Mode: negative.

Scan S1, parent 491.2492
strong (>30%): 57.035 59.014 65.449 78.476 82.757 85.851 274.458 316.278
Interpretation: Best ion formula, uncertain: C23H39O11-. Another ion of the same compound would help confirm this. Much of the strong signal is not assigned to this ion. Retention 121 s. Energy setting: 30.

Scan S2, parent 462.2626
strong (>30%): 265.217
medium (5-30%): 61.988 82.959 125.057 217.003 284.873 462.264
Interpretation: Best ion formula, uncertain: C22H41NO7P-. Retention 121 s. Energy setting: 30.

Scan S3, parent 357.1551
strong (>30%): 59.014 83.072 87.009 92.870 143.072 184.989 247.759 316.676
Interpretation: Best ion formula, uncertain: C17H25O8-. The spectrum may be mixed. Retention 121 s. Energy setting: 30.

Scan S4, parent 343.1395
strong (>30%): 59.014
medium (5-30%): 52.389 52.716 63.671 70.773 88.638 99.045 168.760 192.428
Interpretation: Ion formula C16H23O8-; adduct and structure open. A better scan would help confirm this. Much of the strong signal is not assigned to this ion. The spectrum may be mixed. Retention 121 s. Energy setting: 30.

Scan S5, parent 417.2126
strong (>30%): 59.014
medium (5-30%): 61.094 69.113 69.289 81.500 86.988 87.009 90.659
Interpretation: Main product ions: 87.009 C3H3O3-, 59.014 C2H3O2-. Best ion formula, uncertain: C20H33O9-. Retention 121 s. Energy setting: 30.

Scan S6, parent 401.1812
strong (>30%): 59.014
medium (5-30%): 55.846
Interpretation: Ion formula C19H29O9-; adduct and structure open. A better scan would help confirm this. The spectrum may be mixed. Retention 121 s. Energy setting: 30.

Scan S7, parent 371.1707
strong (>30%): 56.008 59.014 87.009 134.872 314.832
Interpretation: Fragments: 87.009 C3H3O3-, 59.014 C2H3O2-. Best ion formula, uncertain: C18H27O8-. The spectrum may be mixed. Retention 120 s. Energy setting: 30.

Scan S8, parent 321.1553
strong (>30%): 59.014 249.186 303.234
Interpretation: Ion formula C14H25O8-; adduct and structure open. A better scan would help confirm this. The spectrum may be mixed. Retention 121 s. Energy setting: 30.

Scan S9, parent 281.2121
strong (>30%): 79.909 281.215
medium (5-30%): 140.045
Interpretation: Best ion formula, uncertain: C17H29O3-. Another ion of the same compound would help confirm this. The spectrum may be mixed. Retention 120 s. Energy setting: 30.

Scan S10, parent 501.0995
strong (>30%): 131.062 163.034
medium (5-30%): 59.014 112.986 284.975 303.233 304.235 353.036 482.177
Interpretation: No confident formula. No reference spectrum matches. The spectrum may be mixed. Retention 121 s. Energy setting: 30.

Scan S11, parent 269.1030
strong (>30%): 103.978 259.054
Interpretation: Best ion formula, uncertain: C13H17O6-. A better scan would help confirm this. The spectrum may be mixed. Retention 121 s. Energy setting: 30.

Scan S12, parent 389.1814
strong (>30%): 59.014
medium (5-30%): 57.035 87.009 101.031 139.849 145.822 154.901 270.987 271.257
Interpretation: Ion formula C18H29O9-; adduct and structure open. A better scan would help confirm this. Retention 120 s. Energy setting: 30.

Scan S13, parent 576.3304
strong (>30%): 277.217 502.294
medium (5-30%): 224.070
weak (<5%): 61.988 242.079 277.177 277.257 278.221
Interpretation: Likely formula C26H48NO7P ([M+CH3COO]-, ion C28H51NO9P-). Class: Glycerophospholipids. Retention 120 s. Energy setting: 30.

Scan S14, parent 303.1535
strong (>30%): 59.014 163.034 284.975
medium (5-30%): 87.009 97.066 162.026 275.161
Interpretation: No confident formula. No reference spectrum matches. The spectrum may be mixed. Retention 121 s. Energy setting: 30.

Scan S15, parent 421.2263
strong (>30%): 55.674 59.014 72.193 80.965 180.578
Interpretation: [M-H]- of C20H38O7S; best candidate, uncertain: Docusate, CCCCC(CC)COC(=O)CC(C(=O)OCC(CC)CCCC)S(=O)(=O)O. Class: Fatty Acyls. A better scan would help confirm this. The spectrum may be mixed. Retention 120 s. Energy setting: 30.
Chance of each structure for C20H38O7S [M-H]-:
  Docusate, CCCCC(CC)COC(=O)CC(C(=O)OCC(CC)CCCC)S(=O)(=O)O: 52%
  1,4-dioctoxy-1,4-dioxobutane-2-sulfonic acid, CCCCCCCCOC(=O)CC(C(=O)OCCCCCCCC)S(=O)(=O)O: 5%
  none of these: 43%

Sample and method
Sample origin: Caenorhabditis elegans
MS platform: Thermo Orbitrap ID-X Tribrid
Study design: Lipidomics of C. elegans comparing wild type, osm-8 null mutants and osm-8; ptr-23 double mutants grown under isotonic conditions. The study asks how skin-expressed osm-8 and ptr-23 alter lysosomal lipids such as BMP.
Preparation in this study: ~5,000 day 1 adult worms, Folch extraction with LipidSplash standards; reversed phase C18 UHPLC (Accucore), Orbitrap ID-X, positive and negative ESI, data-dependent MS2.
Method: negative mode lipidomics, C18
Material: whole worms (day 1 adults)
Medium: NGM plates with OP50, 51 mM NaCl
Time: day 1 adult
Genotype: wild type
Project: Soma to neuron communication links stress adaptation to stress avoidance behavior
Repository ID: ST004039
